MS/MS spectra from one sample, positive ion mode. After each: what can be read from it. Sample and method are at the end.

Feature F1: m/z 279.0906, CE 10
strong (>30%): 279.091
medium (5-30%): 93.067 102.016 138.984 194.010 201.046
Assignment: Composition C18H16OP+; not identified further. A better scan would help confirm this. tR 203 s.

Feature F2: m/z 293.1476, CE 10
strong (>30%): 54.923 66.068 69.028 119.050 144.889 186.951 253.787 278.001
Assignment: Composition C15H21N2O4+; not identified further. A better scan would help confirm this. Some main peaks are unassigned, so the spectrum may be mixed. tR 204 s.

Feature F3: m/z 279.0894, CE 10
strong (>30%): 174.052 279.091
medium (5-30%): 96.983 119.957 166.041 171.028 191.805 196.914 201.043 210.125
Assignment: Ion formula probably C18H16OP+. A better scan would help confirm this. Some main peaks are unassigned, so the spectrum may be mixed. tR 205 s.

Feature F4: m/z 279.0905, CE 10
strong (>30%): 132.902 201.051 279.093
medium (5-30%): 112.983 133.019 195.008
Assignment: Ion formula probably C18H16OP+. tR 206 s.

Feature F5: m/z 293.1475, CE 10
strong (>30%): 84.082 91.054 [C7H7+] 119.048 [C8H7O+] 135.080 [C9H11O+] 147.044 [C9H7O2+] 150.913 150.979 163.956 237.833
medium (5-30%): 125.922 221.850 230.116 [C14H16NO2+ (loss of CH5NO2)]
Assignment: Ion formula probably C15H21N2O4+. tR 208 s.

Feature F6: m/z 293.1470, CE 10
strong (>30%): 147.043 [C9H7O2+]
medium (5-30%): 93.069 [C7H9+] 141.139 [C8H17N2+] 148.047 179.970 229.894
weak (<5%): 84.076
Assignment: Ion C15H21N2O4+, likely [M+H]+ of C15H20N2O4; structure open. Class: Cinnamic acids and derivatives. A better scan would help confirm this. tR 209 s.
Chance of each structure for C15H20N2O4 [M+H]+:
0.22 NC(CCCCNC(=O)C=Cc1ccc(O)cc1)C(=O)O (in silico)
0.78 not listed

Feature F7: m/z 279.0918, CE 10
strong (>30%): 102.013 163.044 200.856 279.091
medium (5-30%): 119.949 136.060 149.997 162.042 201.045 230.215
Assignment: Composition C18H16OP+; not identified further. A better scan would help confirm this. Some main peaks are unassigned, so the spectrum may be mixed. tR 209 s.

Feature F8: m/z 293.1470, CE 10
strong (>30%): 147.043 [C9H7O2+]
medium (5-30%): 119.046 120.857 148.044 237.883 244.920 274.217
Assignment: Ion C15H21N2O4+, likely [M+H]+ of C15H20N2O4; structure open. Class: Cinnamic acids and derivatives. A better scan would help confirm this. tR 209 s.
Chance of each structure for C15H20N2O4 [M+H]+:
0.22 NC(CCCCNC(=O)C=Cc1ccc(O)cc1)C(=O)O (in silico)
0.78 not listed

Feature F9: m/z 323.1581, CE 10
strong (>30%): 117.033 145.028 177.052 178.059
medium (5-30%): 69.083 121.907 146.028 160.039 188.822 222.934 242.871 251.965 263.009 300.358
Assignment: Composition C16H23N2O5+; not identified further. tR 210 s.

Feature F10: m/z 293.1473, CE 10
strong (>30%): 84.083 119.050 [C8H7O+] 129.090 [C7H13O2+] 130.086 [C6H12NO2+] 147.044 [C9H7O2+] 147.049 148.046 205.964
medium (5-30%): 84.080 [C5H10N+] 187.977 225.100 [C14H13N2O+ (loss of CH8O3)]
Assignment: Ion formula probably C15H21N2O4+. tR 210 s.
Chance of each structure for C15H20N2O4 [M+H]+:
0.11 NCCCCC(NC(=O)C=Cc1ccc(O)cc1)C(=O)O (in silico)
0.04 NC(CCCCNC(=O)C=Cc1ccc(O)cc1)C(=O)O (in silico)
0.85 not listed

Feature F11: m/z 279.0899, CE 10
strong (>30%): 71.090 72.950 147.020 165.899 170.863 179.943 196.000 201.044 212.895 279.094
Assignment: Ion formula probably C18H16OP+. A better scan would help confirm this. Some main peaks are unassigned, so the spectrum may be mixed. tR 211 s.

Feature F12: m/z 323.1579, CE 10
strong (>30%): 177.055 [C10H9O3+]
medium (5-30%): 94.111 117.032 118.939 119.949 145.026 176.884 225.095 227.165 246.732 265.903 316.667 323.155
Assignment: Ion formula probably C16H23N2O5+. A better scan would help confirm this. tR 212 s.

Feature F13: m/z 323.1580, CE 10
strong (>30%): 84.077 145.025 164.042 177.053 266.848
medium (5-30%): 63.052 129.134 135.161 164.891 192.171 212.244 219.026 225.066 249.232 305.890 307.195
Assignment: Ion formula probably C16H23N2O5+. A better scan would help confirm this. tR 212 s.

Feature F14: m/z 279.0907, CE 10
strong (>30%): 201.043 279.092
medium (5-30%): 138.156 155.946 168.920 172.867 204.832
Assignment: Ion formula probably C18H16OP+. Some main peaks are unassigned, so the spectrum may be mixed. tR 213 s.

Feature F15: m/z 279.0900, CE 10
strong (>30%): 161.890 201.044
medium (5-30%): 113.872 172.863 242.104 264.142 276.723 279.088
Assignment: Composition C18H16OP+; not identified further. A better scan would help confirm this. Some main peaks are unassigned, so the spectrum may be mixed. tR 214 s.

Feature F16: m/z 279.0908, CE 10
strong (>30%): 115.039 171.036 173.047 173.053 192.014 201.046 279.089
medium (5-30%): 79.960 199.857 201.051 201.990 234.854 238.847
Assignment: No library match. No formula scored well. Mass differences fit C6H6 to 201.046. tR 214 s.

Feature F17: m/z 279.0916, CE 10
strong (>30%): 174.060 201.046 [C12H10OP+ (loss of C6H6)] 279.094 [C18H16OP+ (precursor)]
medium (5-30%): 173.050 232.041 240.808
Assignment: [M+H]+ of C18H15OP; best candidate, uncertain: Triphenylphosphine oxide, O=P(c1ccccc1)(c1ccccc1)c1ccccc1. A better scan would help confirm this. tR 216 s.
Chance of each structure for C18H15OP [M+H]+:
0.57 Triphenylphosphine oxide, O=P(c1ccccc1)(c1ccccc1)c1ccccc1
0.43 not listed

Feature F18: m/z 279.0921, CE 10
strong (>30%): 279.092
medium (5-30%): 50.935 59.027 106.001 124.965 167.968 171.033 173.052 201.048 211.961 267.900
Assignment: Ion formula probably C18H16OP+. tR 217 s.

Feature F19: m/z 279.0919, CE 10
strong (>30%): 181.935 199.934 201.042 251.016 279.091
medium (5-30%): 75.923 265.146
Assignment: Ion formula probably C18H16OP+. Some main peaks are unassigned, so the spectrum may be mixed. tR 218 s.

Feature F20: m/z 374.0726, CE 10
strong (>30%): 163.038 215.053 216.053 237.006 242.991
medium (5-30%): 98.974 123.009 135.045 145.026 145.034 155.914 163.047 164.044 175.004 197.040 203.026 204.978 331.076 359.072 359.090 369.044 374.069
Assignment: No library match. No formula scored well. tR 220 s.

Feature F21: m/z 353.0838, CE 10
strong (>30%): 123.044 [C7H7O2+] 163.038 [C9H7O3+]
medium (5-30%): 83.047 89.038 [C7H5+] 107.047 111.044 [C6H7O2+] 129.055 [C6H9O3+] 129.068 134.036 [C8H6O2+•] 137.046 153.071 161.022 [C9H5O3+] 179.034 [C9H7O4+] 197.061 207.025 215.069 [C13H11O3+] 217.050 [C12H9O4+] 220.070 243.073 271.055 307.077 353.082 [C16H17O9+ (precursor)]
Assignment: Ion formula probably C16H17O9+. tR 221 s.

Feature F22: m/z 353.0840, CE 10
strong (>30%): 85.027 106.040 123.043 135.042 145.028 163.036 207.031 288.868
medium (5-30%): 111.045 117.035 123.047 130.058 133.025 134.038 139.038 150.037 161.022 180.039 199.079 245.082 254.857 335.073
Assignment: Ion formula probably C16H17O9+. tR 221 s.

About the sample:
Instrument: Waters SYNAPT G2-S
